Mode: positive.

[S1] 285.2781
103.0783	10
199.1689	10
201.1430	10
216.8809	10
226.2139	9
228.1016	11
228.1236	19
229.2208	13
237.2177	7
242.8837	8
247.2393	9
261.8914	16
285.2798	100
Composition C18H37O2+; not identified further. This scan alone may not settle the call. RT 493 s.

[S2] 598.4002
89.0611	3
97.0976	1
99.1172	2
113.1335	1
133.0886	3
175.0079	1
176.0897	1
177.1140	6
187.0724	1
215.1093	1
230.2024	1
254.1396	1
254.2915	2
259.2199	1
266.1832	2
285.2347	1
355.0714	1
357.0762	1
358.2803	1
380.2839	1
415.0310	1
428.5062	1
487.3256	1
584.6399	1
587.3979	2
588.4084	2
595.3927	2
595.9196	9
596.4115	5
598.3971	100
Small ions: 113.1335 C8H17+, 99.1172 C7H15+, 89.0611 C4H9O2+. Formula: undetermined. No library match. RT 495 s.

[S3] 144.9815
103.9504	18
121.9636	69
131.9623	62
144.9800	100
Reads as inorganic or metal-containing ion. Estimated probability 0.80. RT 497 s.

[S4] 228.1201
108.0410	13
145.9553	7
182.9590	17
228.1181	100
Composition C9H19NNaO4+; not identified further. This ion alone may not settle the call. RT 497 s.

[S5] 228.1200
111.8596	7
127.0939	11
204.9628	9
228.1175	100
Composition C9H19NNaO4+; not identified further. This ion alone may not settle the call. RT 498 s.

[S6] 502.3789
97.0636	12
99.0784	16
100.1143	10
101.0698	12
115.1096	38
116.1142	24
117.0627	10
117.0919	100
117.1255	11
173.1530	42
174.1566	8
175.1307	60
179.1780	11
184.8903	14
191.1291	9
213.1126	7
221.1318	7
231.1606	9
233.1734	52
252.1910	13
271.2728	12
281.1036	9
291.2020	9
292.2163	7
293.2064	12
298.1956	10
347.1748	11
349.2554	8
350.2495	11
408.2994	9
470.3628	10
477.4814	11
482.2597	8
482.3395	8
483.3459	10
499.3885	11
Small ions: 117.1255 C7H17O+, 101.0698 C4H9N2O+. Tentative formulas, best first: C26H52N3O6+, score 0.10. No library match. RT 500 s.

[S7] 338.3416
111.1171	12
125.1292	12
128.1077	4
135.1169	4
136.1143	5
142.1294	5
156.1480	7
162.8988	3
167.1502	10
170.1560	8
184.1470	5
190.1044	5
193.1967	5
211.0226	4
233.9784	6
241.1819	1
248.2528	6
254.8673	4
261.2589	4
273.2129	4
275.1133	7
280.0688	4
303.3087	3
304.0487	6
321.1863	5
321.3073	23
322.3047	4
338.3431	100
Best ion formula, uncertain: C22H44NO+. This scan alone may not settle the call. RT 501 s.

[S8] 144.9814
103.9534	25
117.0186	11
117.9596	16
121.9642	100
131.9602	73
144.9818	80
Reads as inorganic or metal-containing ion. Estimated probability 0.80. RT 503 s.

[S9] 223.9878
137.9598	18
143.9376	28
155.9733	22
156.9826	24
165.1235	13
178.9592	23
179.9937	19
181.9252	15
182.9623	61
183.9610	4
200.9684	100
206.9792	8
Reads as inorganic or metal-containing ion. This scan alone may not settle the call. Estimated probability 0.58. RT 506 s.

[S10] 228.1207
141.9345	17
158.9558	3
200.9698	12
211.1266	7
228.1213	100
Composition C9H19NNaO4+; not identified further. This ion alone may not settle the call. RT 509 s.

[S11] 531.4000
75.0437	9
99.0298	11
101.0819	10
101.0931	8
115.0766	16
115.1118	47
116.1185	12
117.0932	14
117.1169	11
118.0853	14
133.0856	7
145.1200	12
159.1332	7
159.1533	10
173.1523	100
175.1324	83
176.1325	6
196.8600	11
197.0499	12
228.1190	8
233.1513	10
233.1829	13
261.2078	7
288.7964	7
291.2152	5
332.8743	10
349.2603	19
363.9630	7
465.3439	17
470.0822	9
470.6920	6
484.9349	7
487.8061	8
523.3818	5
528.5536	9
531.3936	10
Small ions: 118.0853 C5H12NO2+, 116.1185 C5H14N3+, 75.0437 C3H7O2+. Formula: undetermined. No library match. RT 512 s.

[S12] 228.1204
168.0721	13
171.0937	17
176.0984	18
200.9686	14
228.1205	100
Composition C9H19NNaO4+; not identified further. This ion alone may not settle the call. RT 512 s.

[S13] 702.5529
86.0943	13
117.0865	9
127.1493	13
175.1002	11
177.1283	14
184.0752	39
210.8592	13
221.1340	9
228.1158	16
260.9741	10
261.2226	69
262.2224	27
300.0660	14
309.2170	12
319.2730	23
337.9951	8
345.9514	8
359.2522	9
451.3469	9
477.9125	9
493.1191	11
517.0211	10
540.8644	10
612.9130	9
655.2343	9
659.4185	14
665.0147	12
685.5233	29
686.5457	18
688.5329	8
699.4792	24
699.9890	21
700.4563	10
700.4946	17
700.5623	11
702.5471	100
Losses from the precursor: NH3 to 685.5233. Small ions: 127.1493 C9H19+. Formula: undetermined. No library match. RT 512 s.

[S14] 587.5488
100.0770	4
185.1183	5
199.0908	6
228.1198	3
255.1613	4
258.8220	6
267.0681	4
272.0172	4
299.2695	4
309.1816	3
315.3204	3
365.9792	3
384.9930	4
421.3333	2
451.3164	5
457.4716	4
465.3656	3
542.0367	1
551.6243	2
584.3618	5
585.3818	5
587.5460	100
Composition C36H72N2NaO2+; not identified further. This ion alone may not settle the call. RT 514 s.

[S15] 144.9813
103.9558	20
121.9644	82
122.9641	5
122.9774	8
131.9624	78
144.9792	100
Reads as inorganic or metal-containing ion. Estimated probability 0.80. RT 514 s.

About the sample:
Sample origin: Homo sapiens
Acquired on: maXis
Preparation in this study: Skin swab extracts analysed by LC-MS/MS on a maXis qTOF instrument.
Material: skin swab extract
Study: skin swabs
